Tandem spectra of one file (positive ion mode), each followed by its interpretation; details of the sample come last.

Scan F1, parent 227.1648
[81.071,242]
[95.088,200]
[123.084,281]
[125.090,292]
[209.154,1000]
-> C13H23O3+; most likely C13H22O3 as [M+H]+. No structure assigned. Estimated probability 0.72. Elutes at 9.6 min.
Fragment ions: 209.154: C13H21O2+; 81.071: C6H9+
Structure candidates for C13H22O3 [M+H]+, most likely first: CC12CCC(O)C(C)(C)C13CCC(C2)OO3 (0.15); CC(C)C=C1C(=O)OC(C(C)(C)C)OC1C (0.05); 5-methylidene-2,6-bis(2-methylpropyl)-1,3-dioxan-4-one, C=C1C(=O)OC(CC(C)C)OC1CC(C)C (0.04); none of these (0.76)

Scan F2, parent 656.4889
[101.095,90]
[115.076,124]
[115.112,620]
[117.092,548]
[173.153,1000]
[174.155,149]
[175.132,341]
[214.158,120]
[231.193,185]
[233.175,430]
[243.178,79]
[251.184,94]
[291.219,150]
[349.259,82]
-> C33H70NO11+; most likely C33H66O11 as [M+NH4]+. No structure assigned. Estimated probability 0.86. Elutes at 9.2 min.
Fragment ions: 349.259: C18H37O6+; 251.184: C12H27O5+; 233.175: C12H25O4+; 214.158: C15H20N+; 175.132: C9H19O3+; 173.153: C10H21O2+; 117.092: C6H13O2+; 115.112: C7H15O+; 115.076: C6H11O2+

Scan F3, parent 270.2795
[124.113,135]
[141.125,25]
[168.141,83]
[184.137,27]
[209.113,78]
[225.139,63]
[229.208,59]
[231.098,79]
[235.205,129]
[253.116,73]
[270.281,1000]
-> Ion formula probably C17H36NO+. This scan alone may not settle the call. Elutes at 9.0 min.

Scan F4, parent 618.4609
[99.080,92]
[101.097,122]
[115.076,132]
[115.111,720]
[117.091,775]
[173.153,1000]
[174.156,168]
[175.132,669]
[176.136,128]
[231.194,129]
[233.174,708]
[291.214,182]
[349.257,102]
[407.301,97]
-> Small ions: 101.097 C6H13O+. Ranked ion formulas (unconfirmed): C33H64NO9+ (80% of fragment height). Elutes at 9.0 min.

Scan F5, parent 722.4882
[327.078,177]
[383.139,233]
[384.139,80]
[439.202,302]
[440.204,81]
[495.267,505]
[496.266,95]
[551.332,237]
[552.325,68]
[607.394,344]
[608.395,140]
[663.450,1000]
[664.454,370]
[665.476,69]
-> Ion formula probably C44H69NO5P+. Estimated probability 0.58. Elutes at 9.3 min.
Fragment ions: 663.450: C42H64O4P+; 552.325: C33H47NO4P+; 551.332: C34H48O4P+; 495.267: C30H40O4P+; 439.202: C26H32O4P+

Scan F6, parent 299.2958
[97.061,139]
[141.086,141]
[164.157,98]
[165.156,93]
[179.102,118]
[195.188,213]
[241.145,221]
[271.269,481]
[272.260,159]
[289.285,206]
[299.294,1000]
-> Composition C19H39O2+; not identified further. This scan alone may not settle the call. Much of the strong signal is not assigned to this ion. Elutes at 9.0 min.

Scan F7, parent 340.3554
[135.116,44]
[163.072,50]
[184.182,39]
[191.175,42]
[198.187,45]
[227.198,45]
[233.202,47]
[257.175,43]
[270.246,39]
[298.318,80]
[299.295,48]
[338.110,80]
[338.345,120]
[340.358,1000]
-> Ion formula probably C22H46NO+. This scan alone may not settle the call. Elutes at 8.9 min.

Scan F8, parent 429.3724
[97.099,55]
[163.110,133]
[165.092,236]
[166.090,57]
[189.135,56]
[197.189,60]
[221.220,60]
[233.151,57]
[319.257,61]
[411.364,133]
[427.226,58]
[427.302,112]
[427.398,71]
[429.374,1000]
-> Composition C29H49O2+; not identified further. Elutes at 9.2 min.

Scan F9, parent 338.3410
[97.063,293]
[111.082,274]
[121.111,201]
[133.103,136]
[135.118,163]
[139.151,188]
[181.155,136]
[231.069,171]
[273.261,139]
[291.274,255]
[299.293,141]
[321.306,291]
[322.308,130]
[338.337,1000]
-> Ion formula probably C22H44NO+. Elutes at 9.0 min.

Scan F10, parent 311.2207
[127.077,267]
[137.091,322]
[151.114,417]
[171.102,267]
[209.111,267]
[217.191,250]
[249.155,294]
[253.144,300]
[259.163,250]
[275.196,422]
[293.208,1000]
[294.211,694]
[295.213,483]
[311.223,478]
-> Ion formula probably C18H31O4+. Elutes at 9.0 min.

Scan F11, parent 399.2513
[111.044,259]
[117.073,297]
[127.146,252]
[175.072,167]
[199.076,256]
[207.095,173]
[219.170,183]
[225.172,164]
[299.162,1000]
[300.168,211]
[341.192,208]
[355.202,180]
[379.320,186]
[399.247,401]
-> [M+H]+ of C18H39O7P; best candidate, uncertain: Tri(butoxyethyl)phosphate, CCCCOCCOP(=O)(OCCOCCCC)OCCOCCCC. Elutes at 9.3 min.

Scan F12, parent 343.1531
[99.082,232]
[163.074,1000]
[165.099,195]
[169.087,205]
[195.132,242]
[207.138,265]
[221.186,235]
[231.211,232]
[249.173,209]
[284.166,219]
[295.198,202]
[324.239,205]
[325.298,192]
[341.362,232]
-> [M+H]+ of C20H22O5; best candidate, uncertain: Di(propylene glycol) dibenzoate, CC(COCC(C)OC(=O)c1ccccc1)OC(=O)c1ccccc1. Much of the strong signal is not assigned to this ion. Elutes at 9.4 min.

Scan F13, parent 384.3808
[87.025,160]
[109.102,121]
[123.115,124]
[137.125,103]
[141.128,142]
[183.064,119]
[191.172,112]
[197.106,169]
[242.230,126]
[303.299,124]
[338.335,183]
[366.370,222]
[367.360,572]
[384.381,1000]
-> C24H50NO2+; most likely C24H49NO2 as [M+H]+. No structure assigned. Elutes at 9.0 min.

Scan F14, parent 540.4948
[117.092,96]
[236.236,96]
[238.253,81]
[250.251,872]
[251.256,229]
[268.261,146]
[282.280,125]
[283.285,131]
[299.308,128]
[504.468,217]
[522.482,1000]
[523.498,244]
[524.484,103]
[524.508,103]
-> Composition C33H66NO4+; not identified further. Elutes at 9.3 min.

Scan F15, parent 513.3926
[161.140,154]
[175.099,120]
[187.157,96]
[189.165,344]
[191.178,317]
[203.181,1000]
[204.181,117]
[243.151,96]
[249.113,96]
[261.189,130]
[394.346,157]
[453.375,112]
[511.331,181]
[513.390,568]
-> Ion formula probably C33H53O4+. Elutes at 9.0 min.

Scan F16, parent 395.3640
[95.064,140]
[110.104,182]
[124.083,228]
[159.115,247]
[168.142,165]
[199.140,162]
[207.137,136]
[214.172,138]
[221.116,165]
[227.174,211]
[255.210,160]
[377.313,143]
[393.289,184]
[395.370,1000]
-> Ion formula probably C29H47+. This scan alone may not settle the call. Much of the strong signal is not assigned to this ion. Elutes at 9.4 min.

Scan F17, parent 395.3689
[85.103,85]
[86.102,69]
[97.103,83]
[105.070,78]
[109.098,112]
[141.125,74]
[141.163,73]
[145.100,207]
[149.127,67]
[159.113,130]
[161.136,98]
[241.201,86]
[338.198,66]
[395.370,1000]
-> Ion formula probably C29H47+. This scan alone may not settle the call. Elutes at 9.3 min.

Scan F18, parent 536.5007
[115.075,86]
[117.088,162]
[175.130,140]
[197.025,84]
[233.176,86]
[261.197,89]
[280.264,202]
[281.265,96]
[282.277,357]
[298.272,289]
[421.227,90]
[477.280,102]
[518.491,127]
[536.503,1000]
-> Ion formula probably C34H66NO3+. Elutes at 8.9 min.

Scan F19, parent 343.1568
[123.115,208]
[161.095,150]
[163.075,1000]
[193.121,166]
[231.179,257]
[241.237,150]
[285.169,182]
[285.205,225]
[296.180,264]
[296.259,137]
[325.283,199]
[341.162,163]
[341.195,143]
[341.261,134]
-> Ranked ion formulas (unconfirmed): C17H27O5S+ (41% of fragment height). Elutes at 9.6 min.

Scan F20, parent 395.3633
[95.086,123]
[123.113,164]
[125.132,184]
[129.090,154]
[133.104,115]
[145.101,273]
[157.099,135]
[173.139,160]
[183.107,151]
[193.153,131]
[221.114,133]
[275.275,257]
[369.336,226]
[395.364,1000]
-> Ion formula probably C29H47+. This scan alone may not settle the call. Much of the strong signal is not assigned to this ion. Elutes at 8.9 min.

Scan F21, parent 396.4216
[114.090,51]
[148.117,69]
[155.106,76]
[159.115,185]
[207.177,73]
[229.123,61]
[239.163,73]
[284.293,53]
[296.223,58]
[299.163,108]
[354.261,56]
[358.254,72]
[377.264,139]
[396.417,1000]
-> Ion formula probably C26H54NO+. This scan alone may not settle the call. Elutes at 9.4 min.

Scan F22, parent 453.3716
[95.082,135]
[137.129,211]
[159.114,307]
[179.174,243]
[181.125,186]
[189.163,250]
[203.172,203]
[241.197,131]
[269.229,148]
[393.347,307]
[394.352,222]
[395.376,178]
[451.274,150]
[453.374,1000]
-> Composition C31H49O2+; not identified further. Much of the strong signal is not assigned to this ion. Elutes at 9.0 min.

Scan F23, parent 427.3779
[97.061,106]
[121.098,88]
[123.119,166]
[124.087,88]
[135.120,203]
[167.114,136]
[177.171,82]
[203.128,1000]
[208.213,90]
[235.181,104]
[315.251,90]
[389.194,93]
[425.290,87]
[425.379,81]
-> C26H51O4+; most likely C26H50O4 as [M+H]+. No structure assigned. Likely class: Fatty Acyls. Estimated probability 0.71. Elutes at 9.2 min.
Fragment ions: 315.251: C18H35O4+; 203.128: C10H19O4+
Structure candidates for C26H50O4 [M+H]+, most likely first: Dioctyl sebacate, CCCCCCCCOC(=O)CCCCCCCCC(=O)OCCCCCCCC (0.30); bis (2ethylhexyl) sebacate, CCCCC(CC)COC(=O)CCCCCCCCC(=O)OCC(CC)CCCC (0.03); bis(6-methylheptyl) decanedioate, CC(C)CCCCCOC(=O)CCCCCCCCC(=O)OCCCCCC(C)C (0.03); none of these (0.64)

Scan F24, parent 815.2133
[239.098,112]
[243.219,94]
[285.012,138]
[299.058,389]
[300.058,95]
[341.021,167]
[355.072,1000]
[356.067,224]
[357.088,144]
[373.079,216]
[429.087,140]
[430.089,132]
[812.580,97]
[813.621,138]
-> Likely siloxane background ion. This scan alone may not settle the call. Estimated probability 0.93. Elutes at 9.6 min.

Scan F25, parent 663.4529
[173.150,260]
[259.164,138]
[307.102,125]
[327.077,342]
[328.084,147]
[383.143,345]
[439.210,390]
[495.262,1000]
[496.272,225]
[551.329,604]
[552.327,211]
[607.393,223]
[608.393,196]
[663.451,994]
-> [M+H]+ of C42H63O4P; best candidate, uncertain: Tris(2,4-di-tert-butylphenyl)phosphate, CC(C)(C)c1ccc(OP(=O)(Oc2ccc(C(C)(C)C)cc2C(C)(C)C)Oc2ccc(C(C)(C)C)cc2C(C)(C)C)c(C(C)(C)C)c1. Estimated probability 0.53. Elutes at 9.2 min.
Fragment ions: 663.451: C42H64O4P+ precursor; 607.393: C38H56O4P+; 551.329: C34H48O4P+; 495.262: C30H40O4P+
Structure candidates for C42H63O4P [M+H]+, most likely first: Tris(2,4-di-tert-butylphenyl)phosphate, CC(C)(C)c1ccc(OP(=O)(Oc2ccc(C(C)(C)C)cc2C(C)(C)C)Oc2ccc(C(C)(C)C)cc2C(C)(C)C)c(C(C)(C)C)c1 (0.53); tris(2,6-ditert-butylphenyl) phosphate, CC(C)(C)c1cccc(C(C)(C)C)c1OP(=O)(Oc1c(C(C)(C)C)cccc1C(C)(C)C)Oc1c(C(C)(C)C)cccc1C(C)(C)C (0.05); none of these (0.42)

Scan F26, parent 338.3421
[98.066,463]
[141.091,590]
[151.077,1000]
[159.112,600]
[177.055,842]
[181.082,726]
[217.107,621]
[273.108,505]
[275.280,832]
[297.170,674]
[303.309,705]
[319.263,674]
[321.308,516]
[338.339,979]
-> Composition C22H44NO+; not identified further. This scan alone may not settle the call. Much of the strong signal is not assigned to this ion. Elutes at 9.3 min.

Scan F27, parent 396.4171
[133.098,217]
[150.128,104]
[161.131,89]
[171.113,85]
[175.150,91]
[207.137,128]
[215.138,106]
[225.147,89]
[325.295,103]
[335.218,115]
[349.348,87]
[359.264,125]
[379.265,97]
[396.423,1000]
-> Ion formula probably C26H54NO+. This scan alone may not settle the call. Elutes at 9.4 min.

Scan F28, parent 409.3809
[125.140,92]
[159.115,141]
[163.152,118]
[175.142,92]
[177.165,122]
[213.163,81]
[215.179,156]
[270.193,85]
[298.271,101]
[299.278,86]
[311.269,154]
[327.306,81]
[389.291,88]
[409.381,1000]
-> Ion formula probably C30H49+. This scan alone may not settle the call. Elutes at 9.2 min.

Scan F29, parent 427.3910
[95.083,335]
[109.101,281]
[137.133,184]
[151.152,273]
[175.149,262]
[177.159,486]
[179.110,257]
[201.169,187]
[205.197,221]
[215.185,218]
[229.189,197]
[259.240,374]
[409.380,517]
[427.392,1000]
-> Composition C30H51O+; not identified further. Much of the strong signal is not assigned to this ion. Elutes at 9.6 min.

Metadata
Organism or sample type: Homo sapiens
Acquired on: maXis
Preparation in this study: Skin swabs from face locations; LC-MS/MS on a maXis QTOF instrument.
Treatment: Colgate facial cleanser
Time: day 1, 8 hours after first use
Material: facial skin swab
Study: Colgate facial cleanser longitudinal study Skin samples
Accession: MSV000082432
